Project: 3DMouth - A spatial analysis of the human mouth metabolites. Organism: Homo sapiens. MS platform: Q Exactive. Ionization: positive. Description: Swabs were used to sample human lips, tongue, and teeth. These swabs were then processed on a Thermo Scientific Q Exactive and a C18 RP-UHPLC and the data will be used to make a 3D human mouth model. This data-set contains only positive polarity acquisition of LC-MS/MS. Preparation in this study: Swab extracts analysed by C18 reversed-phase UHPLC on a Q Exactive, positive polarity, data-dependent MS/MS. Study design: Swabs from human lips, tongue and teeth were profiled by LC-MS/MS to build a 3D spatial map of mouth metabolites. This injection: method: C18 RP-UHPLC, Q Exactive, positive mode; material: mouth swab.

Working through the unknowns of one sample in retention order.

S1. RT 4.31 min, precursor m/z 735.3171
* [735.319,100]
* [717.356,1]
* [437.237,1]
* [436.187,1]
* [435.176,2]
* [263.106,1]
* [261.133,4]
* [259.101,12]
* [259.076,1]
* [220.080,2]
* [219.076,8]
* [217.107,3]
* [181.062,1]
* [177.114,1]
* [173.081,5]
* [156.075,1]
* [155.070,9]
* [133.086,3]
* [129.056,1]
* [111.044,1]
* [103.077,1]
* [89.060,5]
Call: Ion formula probably C32H56KO16+. This ion alone may not settle the call.

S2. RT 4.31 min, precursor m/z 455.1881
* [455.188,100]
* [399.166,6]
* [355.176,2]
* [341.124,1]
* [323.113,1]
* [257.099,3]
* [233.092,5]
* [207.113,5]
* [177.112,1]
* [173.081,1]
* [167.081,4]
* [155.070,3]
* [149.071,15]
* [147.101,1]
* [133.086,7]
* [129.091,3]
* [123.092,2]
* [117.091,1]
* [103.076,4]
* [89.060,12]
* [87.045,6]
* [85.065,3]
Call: C20H32NaO10+; most likely C20H32O10 as [M+Na]+. No structure assigned. This ion alone may not settle the call.

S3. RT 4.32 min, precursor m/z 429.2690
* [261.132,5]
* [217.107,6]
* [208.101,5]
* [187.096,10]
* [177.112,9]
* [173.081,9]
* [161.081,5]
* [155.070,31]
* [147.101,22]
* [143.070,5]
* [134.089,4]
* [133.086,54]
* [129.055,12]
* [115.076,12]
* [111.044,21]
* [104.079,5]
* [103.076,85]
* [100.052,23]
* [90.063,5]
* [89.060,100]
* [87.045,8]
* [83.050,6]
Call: Fragments: 147.101 C7H15O3+, 133.086 C6H13O3+, 115.076 C6H11O2+, 111.044 C6H7O2+, 103.076 C5H11O2+, 89.060 C4H9O2+. [M+H]+ of C19H40O10, probably nonaethylene glycol monomethyl ether, COCCOCCOCCOCCOCCOCCOCCOCCOCCO. Class: Organooxygen compounds.
Candidates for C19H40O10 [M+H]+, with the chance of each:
0.73 nonaethylene glycol monomethyl ether, COCCOCCOCCOCCOCCOCCOCCOCCOCCO
0.27 none of these

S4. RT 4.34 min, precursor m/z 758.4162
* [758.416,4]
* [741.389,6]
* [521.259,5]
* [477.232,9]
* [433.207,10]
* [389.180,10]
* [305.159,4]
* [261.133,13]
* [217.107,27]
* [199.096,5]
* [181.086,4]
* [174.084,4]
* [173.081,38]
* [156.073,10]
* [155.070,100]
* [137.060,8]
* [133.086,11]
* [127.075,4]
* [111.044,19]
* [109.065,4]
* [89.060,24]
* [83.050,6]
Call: Peaks explained: 433.207 C20H33O10+, 389.180 C18H29O9+, 261.133 C12H21O6+, 133.086 C6H13O3+, 111.044 C6H7O2+, 89.060 C4H9O2+. Ion formula probably C34H64NO17+.

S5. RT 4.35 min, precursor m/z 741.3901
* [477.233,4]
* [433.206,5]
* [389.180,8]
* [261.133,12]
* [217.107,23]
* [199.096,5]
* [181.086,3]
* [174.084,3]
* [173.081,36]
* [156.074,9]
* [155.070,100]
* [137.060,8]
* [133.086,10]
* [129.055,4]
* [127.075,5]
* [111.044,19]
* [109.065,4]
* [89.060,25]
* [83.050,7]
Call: By mass alone: 89.060 C4H9O2+. Possible markers: 89.060 (polyethylene glycol unit). Ranked ion formulas (unconfirmed): C34H61O17+ 0.27.

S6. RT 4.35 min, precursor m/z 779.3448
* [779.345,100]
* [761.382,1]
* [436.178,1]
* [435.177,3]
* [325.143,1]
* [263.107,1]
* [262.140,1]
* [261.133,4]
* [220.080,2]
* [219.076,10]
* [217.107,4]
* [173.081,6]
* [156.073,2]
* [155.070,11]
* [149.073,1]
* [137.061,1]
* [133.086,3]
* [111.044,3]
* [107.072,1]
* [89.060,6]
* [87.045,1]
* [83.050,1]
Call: By mass alone: 137.061 C8H9O2+, 89.060 C4H9O2+, 87.045 C4H7O2+, 83.050 C5H7O+. Possible markers: 89.060 (polyethylene glycol unit).

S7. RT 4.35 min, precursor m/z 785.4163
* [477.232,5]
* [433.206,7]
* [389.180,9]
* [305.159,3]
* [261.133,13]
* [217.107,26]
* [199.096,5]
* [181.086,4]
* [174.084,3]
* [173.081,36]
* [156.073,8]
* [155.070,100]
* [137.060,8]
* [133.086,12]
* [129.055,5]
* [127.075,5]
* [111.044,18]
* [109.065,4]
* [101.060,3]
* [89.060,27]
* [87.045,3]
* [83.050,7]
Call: Ion formula probably C36H65O18+. This ion alone may not settle the call.

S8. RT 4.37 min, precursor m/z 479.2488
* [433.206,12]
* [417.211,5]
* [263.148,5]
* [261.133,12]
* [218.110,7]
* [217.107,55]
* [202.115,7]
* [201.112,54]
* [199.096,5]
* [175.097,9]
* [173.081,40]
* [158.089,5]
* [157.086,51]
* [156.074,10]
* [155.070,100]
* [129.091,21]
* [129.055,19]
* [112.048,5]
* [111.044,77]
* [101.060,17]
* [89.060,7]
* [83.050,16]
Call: Losses from the precursor: C2H6O to 433.206. Main product ions: 201.112 C10H17O4+, 157.086 C8H13O3+, 111.044 C6H7O2+. C22H39O11+; most likely C22H38O11 as [M+H]+. No structure assigned.
Candidates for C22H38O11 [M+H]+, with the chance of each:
0.07 CCOC(=O)CCCCC(=O)OCCOCCOCCOC(=O)CCCCC(=O)OCCO (in silico)
0.03 CCOC(=O)CCCCC(=O)OCCOCCOC(=O)CCCCC(=O)OCCOCCO (in silico)
0.90 none of these

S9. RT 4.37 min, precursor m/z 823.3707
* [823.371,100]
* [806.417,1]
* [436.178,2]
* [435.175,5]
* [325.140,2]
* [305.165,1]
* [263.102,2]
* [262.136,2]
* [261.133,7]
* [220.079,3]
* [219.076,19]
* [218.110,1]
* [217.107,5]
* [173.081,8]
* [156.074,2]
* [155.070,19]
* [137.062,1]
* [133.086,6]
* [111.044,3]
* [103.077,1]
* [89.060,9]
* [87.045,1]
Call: Ion formula probably C36H64KO18+. This ion alone may not settle the call.

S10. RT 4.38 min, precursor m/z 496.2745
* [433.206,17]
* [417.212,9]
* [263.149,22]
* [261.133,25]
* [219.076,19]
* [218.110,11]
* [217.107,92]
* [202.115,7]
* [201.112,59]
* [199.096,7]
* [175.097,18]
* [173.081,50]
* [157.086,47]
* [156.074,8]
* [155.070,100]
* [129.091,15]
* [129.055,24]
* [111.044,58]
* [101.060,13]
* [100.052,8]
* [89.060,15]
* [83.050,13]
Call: Fragment formulas: 263.149 C12H23O6+, 261.133 C12H21O6+, 201.112 C10H17O4+, 157.086 C8H13O3+, 129.055 C6H9O3+, 111.044 C6H7O2+. Ion formula probably C22H42NO11+.

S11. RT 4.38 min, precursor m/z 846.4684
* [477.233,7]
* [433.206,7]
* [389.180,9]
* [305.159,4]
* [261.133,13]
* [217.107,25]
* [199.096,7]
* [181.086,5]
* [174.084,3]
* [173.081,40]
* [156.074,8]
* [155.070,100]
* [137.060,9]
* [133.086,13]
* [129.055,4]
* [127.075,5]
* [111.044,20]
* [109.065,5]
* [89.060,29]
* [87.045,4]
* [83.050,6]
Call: Assigned ions: 111.044 C6H7O2+, 89.060 C4H9O2+. Ion formula probably C38H72NO19+.

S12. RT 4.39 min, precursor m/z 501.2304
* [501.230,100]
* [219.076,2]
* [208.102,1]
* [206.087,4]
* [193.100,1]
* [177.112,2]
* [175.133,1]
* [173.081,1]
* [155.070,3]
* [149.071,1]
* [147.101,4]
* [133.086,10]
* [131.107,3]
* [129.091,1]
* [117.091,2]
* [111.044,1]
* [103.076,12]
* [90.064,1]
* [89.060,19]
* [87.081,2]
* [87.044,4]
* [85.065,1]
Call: C22H38NaO11+; most likely C22H38O11 as [M+Na]+. No structure assigned. This ion alone may not settle the call.

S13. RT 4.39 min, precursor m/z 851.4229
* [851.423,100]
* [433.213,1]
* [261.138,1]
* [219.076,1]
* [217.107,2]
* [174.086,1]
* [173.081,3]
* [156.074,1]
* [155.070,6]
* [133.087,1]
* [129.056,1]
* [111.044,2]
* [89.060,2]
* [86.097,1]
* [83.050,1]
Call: By mass alone: 89.060 C4H9O2+, 86.097 C5H12N+, 83.050 C5H7O+. Possible markers: 89.060 (polyethylene glycol unit), 86.097 (leucine or isoleucine immonium).

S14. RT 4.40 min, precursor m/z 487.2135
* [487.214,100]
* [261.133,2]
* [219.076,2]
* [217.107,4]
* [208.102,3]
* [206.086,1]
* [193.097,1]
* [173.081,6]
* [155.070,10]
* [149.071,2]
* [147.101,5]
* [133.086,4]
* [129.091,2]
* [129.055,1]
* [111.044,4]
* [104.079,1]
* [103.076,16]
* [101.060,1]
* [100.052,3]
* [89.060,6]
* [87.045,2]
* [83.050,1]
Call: Ion formula probably C21H36NaO11+. This ion alone may not settle the call.

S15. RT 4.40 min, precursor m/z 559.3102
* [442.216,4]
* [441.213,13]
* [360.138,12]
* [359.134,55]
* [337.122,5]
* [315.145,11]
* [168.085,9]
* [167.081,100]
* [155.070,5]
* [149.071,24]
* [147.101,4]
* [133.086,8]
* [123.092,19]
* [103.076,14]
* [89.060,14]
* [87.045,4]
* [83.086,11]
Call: By mass alone: 123.092 C7H11N2+, 89.060 C4H9O2+, 83.086 C6H11+.

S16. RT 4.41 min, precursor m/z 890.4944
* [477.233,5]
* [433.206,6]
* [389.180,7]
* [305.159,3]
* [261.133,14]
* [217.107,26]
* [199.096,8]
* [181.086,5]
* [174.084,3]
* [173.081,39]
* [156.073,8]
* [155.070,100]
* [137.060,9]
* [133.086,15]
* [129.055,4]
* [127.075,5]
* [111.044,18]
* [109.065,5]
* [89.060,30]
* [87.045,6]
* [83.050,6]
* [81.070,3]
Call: Fragments: 111.044 C6H7O2+, 89.060 C4H9O2+. Ion formula probably C40H76NO20+.

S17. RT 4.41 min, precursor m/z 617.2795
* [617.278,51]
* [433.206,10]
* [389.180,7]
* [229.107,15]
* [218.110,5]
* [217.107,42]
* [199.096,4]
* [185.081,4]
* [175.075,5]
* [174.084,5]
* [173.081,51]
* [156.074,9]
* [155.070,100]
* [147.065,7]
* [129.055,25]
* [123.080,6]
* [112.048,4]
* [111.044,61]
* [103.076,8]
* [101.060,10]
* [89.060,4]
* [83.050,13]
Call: C27H46NaO14+; most likely C27H46O14 as [M+Na]+. No structure assigned. This ion alone may not settle the call.

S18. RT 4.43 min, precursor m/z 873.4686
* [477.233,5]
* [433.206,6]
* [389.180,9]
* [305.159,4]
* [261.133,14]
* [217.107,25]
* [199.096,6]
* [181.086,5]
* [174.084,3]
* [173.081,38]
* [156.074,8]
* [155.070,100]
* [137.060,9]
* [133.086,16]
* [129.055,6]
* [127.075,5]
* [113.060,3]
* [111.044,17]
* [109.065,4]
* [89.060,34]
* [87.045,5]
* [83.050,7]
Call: Ion formula probably C40H73O20+. This ion alone may not settle the call.

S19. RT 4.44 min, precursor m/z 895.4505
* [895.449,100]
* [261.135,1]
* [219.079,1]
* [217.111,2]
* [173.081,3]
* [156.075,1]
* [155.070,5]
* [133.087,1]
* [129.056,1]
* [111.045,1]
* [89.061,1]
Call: Ion formula probably C40H72NaO20+. This ion alone may not settle the call.

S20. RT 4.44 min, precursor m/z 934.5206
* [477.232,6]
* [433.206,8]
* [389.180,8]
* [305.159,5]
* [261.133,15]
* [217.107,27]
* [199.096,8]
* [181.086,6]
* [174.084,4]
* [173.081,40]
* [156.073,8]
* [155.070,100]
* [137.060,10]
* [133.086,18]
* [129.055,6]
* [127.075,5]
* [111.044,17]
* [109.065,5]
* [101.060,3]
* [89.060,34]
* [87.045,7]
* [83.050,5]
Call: By mass alone: 89.060 C4H9O2+, 87.045 C4H7O2+. Possible markers: 89.060 (polyethylene glycol unit).

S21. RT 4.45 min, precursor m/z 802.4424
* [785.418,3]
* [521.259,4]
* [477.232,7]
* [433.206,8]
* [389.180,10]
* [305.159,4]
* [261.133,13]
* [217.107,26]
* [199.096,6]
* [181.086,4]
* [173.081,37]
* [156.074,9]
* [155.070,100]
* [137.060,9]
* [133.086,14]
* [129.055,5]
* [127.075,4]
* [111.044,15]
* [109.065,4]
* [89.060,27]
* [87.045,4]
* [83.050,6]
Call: Peaks explained: 261.133 C12H21O6+, 133.086 C6H13O3+, 111.044 C6H7O2+, 89.060 C4H9O2+. Ion formula probably C36H68NO18+.

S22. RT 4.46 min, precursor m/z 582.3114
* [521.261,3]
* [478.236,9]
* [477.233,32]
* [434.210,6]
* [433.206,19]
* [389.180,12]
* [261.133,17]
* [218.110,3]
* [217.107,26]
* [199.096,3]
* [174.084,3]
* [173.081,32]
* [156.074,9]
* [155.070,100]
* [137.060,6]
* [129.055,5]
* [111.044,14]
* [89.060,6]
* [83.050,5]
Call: Peaks explained: 477.233 C22H37O11+, 433.206 C20H33O10+, 261.133 C12H21O6+. Ion formula probably C26H48NO13+.
